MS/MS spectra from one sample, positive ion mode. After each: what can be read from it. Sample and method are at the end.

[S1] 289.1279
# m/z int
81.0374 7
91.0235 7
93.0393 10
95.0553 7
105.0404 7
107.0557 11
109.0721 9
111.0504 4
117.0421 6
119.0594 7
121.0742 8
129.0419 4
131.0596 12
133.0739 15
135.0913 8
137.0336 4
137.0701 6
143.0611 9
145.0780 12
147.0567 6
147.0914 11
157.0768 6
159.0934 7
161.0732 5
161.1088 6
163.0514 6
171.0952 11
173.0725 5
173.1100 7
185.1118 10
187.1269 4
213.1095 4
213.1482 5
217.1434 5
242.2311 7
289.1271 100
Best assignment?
By mass alone: 147.0914 C9H11N2+, 135.0913 C8H11N2+, 131.0596 C8H7N2+. RT = 261 s

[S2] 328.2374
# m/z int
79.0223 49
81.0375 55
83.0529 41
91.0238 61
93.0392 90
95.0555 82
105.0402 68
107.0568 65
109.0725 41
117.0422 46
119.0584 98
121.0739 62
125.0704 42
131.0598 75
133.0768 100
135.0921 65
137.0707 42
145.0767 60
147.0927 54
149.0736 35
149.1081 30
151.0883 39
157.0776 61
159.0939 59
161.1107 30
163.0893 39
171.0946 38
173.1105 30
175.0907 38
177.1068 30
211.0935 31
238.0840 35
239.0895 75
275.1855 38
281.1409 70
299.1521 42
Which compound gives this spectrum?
By mass alone: 135.0921 C8H11N2+, 131.0598 C8H7N2+. RT = 265 s

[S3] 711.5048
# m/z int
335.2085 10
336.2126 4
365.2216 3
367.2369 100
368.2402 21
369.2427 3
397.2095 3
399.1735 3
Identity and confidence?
Formula candidates: C37H73N2NaO7P+ (score 0.11, explains 95%). RT = 269 s

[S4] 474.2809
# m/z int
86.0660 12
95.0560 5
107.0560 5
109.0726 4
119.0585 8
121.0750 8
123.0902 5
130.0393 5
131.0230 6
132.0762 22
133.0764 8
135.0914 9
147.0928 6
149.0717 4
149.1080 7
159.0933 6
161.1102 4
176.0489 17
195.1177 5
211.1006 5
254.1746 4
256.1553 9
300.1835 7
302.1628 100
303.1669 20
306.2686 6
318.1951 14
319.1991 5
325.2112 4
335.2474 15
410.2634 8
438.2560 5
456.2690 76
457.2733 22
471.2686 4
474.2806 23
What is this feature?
Neutral losses: H2O to 456.2690. By mass alone: 135.0914 C8H11N2+, 133.0764 C8H9N2+. RT = 280 s

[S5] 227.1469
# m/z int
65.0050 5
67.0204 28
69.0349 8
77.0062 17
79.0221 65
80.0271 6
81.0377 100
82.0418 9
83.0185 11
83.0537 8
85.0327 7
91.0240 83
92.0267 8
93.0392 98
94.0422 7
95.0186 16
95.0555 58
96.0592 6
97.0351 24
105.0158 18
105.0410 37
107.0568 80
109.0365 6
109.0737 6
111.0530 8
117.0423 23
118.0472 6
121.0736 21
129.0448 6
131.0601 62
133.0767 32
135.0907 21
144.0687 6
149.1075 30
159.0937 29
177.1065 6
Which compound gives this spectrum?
No confident match or formula. RT = 280 s

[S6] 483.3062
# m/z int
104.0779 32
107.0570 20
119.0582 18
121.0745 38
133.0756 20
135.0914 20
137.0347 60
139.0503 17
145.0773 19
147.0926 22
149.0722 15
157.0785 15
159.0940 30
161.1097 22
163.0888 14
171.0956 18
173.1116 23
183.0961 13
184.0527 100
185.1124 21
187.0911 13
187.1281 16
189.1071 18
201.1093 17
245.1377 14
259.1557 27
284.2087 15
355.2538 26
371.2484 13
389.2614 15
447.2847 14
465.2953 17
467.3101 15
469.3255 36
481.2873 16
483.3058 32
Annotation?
Neutral losses: H2O to 465.2953, 2 H2O to 447.2847. By mass alone: 139.0503 C6H7N2O2+, 135.0914 C8H11N2+, 133.0756 C8H9N2+. RT = 287 s

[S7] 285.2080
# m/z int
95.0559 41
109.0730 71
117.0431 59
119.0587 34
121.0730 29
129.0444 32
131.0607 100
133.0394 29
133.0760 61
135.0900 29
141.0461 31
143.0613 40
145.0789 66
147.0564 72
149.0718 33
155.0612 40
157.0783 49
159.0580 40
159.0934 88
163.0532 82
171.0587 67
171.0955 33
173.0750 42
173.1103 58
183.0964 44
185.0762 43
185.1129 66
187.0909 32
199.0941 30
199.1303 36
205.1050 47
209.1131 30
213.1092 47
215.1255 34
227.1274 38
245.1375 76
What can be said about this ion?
By mass alone: 133.0760 C8H9N2+, 131.0607 C8H7N2+, 129.0444 C8H5N2+. RT = 295 s

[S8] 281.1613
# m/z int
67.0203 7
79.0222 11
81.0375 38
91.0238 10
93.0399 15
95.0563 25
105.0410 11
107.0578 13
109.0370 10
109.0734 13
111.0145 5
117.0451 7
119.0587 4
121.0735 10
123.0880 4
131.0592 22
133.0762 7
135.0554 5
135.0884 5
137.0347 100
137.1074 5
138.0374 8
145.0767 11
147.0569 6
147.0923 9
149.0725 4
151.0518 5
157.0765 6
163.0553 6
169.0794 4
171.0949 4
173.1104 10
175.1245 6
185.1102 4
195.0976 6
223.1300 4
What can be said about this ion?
By mass alone: 157.0765 C10H9N2+, 133.0762 C8H9N2+, 117.0451 C7H5N2+. RT = 300 s

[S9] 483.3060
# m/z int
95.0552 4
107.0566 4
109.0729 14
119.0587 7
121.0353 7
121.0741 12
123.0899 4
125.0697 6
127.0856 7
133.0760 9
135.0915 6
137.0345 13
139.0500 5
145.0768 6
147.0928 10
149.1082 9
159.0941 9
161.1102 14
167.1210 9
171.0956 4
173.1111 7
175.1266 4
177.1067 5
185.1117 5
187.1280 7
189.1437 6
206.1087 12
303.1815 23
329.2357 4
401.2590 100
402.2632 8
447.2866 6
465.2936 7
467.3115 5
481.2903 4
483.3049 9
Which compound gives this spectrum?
By mass alone: 139.0500 C6H7N2O2+, 135.0915 C8H11N2+, 133.0760 C8H9N2+. RT = 315 s

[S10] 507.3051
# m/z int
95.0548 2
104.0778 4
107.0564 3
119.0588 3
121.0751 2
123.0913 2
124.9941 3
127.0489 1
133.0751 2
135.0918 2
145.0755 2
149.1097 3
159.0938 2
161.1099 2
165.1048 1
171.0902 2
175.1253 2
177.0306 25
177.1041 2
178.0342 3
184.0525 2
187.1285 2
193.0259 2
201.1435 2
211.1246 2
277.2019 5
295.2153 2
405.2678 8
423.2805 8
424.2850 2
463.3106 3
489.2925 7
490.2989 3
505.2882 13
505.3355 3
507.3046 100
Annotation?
Neutral losses: H2O to 489.2925. By mass alone: 135.0918 C8H11N2+, 123.0913 C7H11N2+. RT = 335 s

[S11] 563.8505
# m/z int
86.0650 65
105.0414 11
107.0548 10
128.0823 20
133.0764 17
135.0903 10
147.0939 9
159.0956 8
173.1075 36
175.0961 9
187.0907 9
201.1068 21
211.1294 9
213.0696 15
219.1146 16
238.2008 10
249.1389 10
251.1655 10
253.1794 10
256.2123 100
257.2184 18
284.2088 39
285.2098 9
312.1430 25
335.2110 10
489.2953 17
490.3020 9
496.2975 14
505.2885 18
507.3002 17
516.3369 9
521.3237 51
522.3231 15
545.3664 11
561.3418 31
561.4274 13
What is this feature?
By mass alone: 173.1075 C11H13N2+, 133.0764 C8H9N2+. RT = 338 s

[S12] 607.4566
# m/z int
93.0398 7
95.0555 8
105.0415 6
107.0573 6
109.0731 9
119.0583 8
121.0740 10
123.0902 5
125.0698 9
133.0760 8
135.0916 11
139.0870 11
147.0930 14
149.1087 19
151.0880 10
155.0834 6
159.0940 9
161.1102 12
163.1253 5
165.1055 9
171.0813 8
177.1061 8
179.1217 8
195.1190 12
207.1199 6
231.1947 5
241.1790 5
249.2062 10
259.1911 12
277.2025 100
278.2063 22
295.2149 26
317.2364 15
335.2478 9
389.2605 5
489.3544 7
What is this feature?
By mass alone: 139.0870 C7H11N2O+, 135.0916 C8H11N2+, 133.0760 C8H9N2+. RT = 341 s

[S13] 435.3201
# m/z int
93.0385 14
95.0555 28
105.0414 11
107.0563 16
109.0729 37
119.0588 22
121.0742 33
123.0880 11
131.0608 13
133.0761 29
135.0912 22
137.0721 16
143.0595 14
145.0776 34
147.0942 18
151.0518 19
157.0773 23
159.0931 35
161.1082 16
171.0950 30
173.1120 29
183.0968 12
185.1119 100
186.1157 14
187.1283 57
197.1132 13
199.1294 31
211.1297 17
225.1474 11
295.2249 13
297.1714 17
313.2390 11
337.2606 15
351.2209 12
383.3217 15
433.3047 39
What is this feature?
By mass alone: 143.0595 C9H7N2+, 135.0912 C8H11N2+, 133.0761 C8H9N2+. RT = 342 s

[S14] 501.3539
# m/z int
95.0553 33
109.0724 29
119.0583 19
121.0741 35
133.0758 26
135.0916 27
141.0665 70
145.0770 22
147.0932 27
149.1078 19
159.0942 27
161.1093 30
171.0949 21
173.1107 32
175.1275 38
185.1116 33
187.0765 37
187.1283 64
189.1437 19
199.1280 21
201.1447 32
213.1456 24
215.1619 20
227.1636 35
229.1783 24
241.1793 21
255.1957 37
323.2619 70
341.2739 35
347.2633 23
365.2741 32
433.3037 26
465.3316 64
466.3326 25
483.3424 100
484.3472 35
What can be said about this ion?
Neutral losses: H2O to 483.3424, 2 H2O to 465.3316. By mass alone: 149.1078 C9H13N2+, 135.0916 C8H11N2+, 133.0758 C8H9N2+. RT = 344 s

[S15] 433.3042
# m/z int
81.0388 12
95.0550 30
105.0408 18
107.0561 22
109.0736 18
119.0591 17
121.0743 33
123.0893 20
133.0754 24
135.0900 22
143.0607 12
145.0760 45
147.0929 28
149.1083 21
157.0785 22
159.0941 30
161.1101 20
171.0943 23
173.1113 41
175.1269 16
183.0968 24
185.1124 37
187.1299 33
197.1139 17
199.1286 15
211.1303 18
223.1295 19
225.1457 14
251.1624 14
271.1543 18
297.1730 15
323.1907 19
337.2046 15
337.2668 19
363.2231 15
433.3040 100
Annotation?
By mass alone: 143.0607 C9H7N2+, 133.0754 C8H9N2+. RT = 351 s

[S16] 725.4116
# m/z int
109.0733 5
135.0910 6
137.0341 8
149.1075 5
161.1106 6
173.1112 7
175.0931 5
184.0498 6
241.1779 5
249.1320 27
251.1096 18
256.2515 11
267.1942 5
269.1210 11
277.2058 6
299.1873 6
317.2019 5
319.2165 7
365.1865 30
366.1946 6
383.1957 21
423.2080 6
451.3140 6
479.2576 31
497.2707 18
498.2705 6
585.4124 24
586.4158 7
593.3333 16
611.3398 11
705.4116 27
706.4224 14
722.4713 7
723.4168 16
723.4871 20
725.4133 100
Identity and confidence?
By mass alone: 149.1075 C9H13N2+, 135.0910 C8H11N2+. RT = 353 s

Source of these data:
Sample origin: Atheniella adonia
MS platform: impact HD
Study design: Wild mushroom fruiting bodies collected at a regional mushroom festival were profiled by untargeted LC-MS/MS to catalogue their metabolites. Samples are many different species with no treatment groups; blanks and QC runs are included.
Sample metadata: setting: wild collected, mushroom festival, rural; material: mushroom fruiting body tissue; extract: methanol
Study: Mount Pisgah Mushrooms 2019 Samples
MassIVE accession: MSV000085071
